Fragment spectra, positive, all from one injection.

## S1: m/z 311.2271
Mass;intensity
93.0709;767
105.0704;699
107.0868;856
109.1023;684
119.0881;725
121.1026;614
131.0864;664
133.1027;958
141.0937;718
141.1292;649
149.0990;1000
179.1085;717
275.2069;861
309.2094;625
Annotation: Precursor loses 2 H2O to 275.2069. Small ions: 121.1026 C9H13+, 109.1023 C8H13+, 107.0868 C8H11+, 93.0709 C7H9+. No confident formula. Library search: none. Retention time: 5.0 min.

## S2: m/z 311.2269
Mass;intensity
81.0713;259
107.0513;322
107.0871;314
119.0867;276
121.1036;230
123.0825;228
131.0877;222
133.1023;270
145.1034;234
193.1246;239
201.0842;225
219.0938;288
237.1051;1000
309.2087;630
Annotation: Small ions: 123.0825 C8H11O+, 107.0871 C8H11+, 81.0713 C6H9+. No confident formula. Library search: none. Retention time: 5.1 min.

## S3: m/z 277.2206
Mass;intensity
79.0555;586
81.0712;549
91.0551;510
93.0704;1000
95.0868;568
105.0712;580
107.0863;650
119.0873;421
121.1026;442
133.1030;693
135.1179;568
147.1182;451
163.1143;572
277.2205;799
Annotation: Small ions: 135.1179 C10H15+, 121.1026 C9H13+, 95.0868 C7H11+, 81.0712 C6H9+, 79.0555 C6H7+. No confident formula. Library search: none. Retention time: 4.7 min.

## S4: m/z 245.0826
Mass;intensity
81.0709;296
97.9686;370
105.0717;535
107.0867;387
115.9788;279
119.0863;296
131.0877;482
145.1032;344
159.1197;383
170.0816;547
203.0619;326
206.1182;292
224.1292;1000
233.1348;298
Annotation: Small ions: 119.0863 C9H11+, 107.0867 C8H11+, 81.0709 C6H9+. No confident formula. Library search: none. Retention time: 5.2 min.

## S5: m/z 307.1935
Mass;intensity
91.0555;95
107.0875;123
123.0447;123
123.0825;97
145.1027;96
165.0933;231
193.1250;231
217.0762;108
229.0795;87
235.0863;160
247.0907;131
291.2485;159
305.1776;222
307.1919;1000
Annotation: Small ions: 123.0825 C8H11O+, 107.0875 C8H11+. No confident formula. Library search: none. Retention time: 5.0 min.

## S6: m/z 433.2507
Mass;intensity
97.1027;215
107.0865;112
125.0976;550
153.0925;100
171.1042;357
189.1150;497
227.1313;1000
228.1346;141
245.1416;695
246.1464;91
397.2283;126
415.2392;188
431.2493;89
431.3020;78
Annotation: Precursor loses H2O to 415.2392, 2 H2O to 397.2283. Small ions: 107.0865 C8H11+, 97.1027 C7H13+. No confident formula. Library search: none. Retention time: 4.8 min.

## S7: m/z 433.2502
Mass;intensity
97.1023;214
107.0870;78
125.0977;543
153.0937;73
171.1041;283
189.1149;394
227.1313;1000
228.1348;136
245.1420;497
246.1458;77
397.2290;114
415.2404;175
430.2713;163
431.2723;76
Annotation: Precursor loses H2O to 415.2404, 2 H2O to 397.2290. Small ions: 107.0870 C8H11+, 97.1023 C7H13+. No confident formula. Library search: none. Retention time: 4.9 min.

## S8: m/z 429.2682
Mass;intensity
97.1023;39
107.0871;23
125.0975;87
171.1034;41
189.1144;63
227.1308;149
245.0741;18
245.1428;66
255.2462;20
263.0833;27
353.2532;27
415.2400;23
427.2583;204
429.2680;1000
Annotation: Small ions: 107.0871 C8H11+, 97.1023 C7H13+. No confident formula. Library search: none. Retention time: 4.9 min.

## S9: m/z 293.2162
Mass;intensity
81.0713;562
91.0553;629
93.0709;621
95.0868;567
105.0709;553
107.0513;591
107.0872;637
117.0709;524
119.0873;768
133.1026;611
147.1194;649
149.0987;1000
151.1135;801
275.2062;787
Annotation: Precursor loses H2O to 275.2062. Small ions: 107.0872 C8H11+, 93.0709 C7H9+, 81.0713 C6H9+. No confident formula. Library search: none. Retention time: 5.1 min.

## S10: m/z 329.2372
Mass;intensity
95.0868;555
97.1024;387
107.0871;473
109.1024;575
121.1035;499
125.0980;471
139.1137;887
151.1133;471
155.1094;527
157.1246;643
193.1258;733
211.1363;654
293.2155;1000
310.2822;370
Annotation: Precursor loses 2 H2O to 293.2155. Small ions: 139.1137 C9H15O+, 125.0980 C8H13O+, 109.1024 C8H13+, 107.0871 C8H11+, 97.1024 C7H13+, 95.0868 C7H11+. No confident formula. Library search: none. Retention time: 4.9 min.

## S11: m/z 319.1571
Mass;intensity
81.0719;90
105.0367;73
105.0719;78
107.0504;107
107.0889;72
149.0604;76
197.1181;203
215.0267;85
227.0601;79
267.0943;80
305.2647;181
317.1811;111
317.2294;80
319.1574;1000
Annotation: Small ions: 81.0719 C6H9+. No confident formula. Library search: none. Retention time: 5.1 min.

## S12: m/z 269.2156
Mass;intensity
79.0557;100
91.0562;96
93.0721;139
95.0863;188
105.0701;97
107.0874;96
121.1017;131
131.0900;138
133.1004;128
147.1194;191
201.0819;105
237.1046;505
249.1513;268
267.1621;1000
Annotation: Small ions: 107.0874 C8H11+, 79.0557 C6H7+. No confident formula. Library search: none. Retention time: 5.1 min.

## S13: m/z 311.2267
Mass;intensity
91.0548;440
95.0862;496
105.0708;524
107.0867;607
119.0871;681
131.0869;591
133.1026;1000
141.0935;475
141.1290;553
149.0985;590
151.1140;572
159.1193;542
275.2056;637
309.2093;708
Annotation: Precursor loses 2 H2O to 275.2056. Small ions: 151.1140 C10H15O+, 107.0867 C8H11+, 95.0862 C7H11+. No confident formula. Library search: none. Retention time: 5.1 min.

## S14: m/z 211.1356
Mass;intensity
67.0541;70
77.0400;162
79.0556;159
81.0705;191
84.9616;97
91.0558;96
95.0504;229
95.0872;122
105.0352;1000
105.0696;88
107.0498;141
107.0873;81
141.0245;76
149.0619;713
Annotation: Ion C12H19O3+, likely [M+H]+ of C12H18O3; structure open. This scan alone may not settle the call. (p = 0.70). Retention time: 4.9 min.
Peak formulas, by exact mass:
149.0619: C9H9O2+ (C3H10O lost)
107.0873: C8H11+
107.0498: C7H7O+
105.0696: C8H9+
105.0352: C7H5O+
95.0872: C7H11+
95.0504: C6H7O+
91.0558: C7H7+
81.0705: C6H9+
79.0556: C6H7+
77.0400: C6H5+
67.0541: C5H7+

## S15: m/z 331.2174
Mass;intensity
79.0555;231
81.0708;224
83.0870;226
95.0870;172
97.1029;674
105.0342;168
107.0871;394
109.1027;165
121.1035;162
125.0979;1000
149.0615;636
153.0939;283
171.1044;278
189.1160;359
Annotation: Small ions: 125.0979 C8H13O+, 109.1027 C8H13+, 107.0871 C8H11+, 97.1029 C7H13+, 95.0870 C7H11+, 83.0870 C6H11+, 81.0708 C6H9+, 79.0555 C6H7+. No confident formula. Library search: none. Retention time: 5.3 min.

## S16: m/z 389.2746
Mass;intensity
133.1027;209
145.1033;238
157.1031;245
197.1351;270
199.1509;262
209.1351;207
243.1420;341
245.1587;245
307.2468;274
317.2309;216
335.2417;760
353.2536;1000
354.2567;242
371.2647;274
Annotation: Precursor loses H2O to 371.2647, 2 H2O to 353.2536, 3 H2O to 335.2417. Formula candidates: C21H41O4S+ (100% of fragment height). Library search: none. Retention time: 4.9 min.

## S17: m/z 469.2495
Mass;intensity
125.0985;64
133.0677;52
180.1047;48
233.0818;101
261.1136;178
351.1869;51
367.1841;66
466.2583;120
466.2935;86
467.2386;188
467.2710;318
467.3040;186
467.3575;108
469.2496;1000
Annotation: No confident formula. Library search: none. Retention time: 5.1 min.

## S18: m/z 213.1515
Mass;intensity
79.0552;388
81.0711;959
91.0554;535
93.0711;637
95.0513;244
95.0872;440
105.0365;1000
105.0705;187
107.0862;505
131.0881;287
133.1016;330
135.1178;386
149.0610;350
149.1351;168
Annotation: Ion formula C12H21O3+; adduct and structure open. This scan alone may not settle the call. (p = 0.97). Retention time: 4.7 min.
Peak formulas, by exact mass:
135.1178: C10H15+ (C2H6O3 lost)
133.1016: C10H13+ (C2H8O3 lost)
107.0862: C8H11+
105.0705: C8H9+
95.0872: C7H11+
93.0711: C7H9+
91.0554: C7H7+
81.0711: C6H9+
79.0552: C6H7+

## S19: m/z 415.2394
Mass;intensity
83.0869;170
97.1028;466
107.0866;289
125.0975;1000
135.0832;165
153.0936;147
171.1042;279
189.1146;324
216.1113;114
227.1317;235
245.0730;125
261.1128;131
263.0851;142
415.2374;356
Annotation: Small ions: 107.0866 C8H11+, 97.1028 C7H13+, 83.0869 C6H11+. No confident formula. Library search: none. Retention time: 4.8 min.

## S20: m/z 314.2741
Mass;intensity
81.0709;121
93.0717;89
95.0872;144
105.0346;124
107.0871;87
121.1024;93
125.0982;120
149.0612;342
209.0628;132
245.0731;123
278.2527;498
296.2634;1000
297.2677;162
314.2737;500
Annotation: Precursor loses H2O to 296.2634, 2 H2O to 278.2527. Small ions: 125.0982 C8H13O+, 107.0871 C8H11+, 95.0872 C7H11+, 93.0717 C7H9+, 81.0709 C6H9+. No confident formula. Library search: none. Retention time: 4.9 min.

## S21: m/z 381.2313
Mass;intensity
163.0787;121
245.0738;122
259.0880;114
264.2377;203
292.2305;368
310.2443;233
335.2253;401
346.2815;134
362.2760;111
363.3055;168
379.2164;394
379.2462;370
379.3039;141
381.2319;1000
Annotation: Tentative composition C21H33O6+. This spectrum alone may not be enough to confirm it. Some main peaks are unassigned, so the spectrum may be mixed. Retention time: 5.1 min.

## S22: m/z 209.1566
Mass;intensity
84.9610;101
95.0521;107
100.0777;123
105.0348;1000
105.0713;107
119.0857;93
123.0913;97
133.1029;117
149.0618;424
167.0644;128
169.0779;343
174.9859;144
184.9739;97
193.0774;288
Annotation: Tentative composition C13H21O2+. This scan alone may not settle the call. Some main peaks are unassigned, so the spectrum may be mixed. Retention time: 4.8 min.

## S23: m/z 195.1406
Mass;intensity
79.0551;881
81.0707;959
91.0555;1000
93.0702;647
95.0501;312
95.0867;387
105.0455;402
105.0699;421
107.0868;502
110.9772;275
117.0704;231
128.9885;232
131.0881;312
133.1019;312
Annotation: Ion formula C12H19O2+; adduct and structure open. This scan alone may not settle the call. (p = 0.94). Retention time: 4.7 min.
Peak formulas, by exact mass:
133.1019: C10H13+ (C2H6O2 lost)
117.0704: C9H9+ (C3H10O2 lost)
107.0868: C8H11+ (C4H8O2 lost)
105.0699: C8H9+ (C4H10O2 lost)
95.0867: C7H11+
95.0501: C6H7O+
93.0702: C7H9+
91.0555: C7H7+
81.0707: C6H9+
79.0551: C6H7+

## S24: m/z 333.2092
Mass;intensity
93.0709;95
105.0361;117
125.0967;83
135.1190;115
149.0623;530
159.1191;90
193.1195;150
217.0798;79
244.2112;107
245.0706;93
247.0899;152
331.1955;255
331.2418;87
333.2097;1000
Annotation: Small ions: 135.1190 C10H15+, 93.0709 C7H9+. No confident formula. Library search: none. Retention time: 5.1 min.

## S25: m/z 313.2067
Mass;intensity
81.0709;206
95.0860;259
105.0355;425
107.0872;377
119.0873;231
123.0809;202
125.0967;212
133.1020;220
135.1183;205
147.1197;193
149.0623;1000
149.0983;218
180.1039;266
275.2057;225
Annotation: Small ions: 135.1183 C10H15+, 107.0872 C8H11+, 81.0709 C6H9+. No confident formula. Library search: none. Retention time: 5.3 min.

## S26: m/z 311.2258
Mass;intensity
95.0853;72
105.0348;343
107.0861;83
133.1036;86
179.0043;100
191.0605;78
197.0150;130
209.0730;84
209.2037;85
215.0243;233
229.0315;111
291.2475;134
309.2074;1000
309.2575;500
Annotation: Ion formula C18H31O4+; adduct and structure open. This scan alone may not settle the call. Retention time: 4.5 min.

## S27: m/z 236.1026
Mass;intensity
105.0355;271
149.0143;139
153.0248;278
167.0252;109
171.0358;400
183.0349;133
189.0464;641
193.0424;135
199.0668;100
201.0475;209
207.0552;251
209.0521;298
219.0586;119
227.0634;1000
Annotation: No confident formula. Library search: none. Retention time: 4.8 min.

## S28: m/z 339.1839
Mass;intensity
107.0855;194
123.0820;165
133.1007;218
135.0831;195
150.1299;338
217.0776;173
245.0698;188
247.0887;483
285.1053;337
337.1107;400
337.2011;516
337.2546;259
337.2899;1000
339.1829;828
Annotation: Small ions: 150.1299 C10H16N+. No confident formula. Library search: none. Retention time: 5.0 min.

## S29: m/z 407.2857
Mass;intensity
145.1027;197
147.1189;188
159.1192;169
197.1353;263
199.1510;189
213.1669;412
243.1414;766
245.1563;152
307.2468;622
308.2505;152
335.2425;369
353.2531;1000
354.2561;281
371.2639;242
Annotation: Precursor loses 2 H2O to 371.2639, 3 H2O to 353.2531. No confident formula. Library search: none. Retention time: 4.9 min.

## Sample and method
Sample origin: Homo sapiens
Acquired on: impact
Method: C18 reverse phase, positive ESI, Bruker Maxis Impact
Extract: methanol-water (1:1)
Material: feces
Clinical group: healthy
Project: SEED Grants - - Fecal
Repository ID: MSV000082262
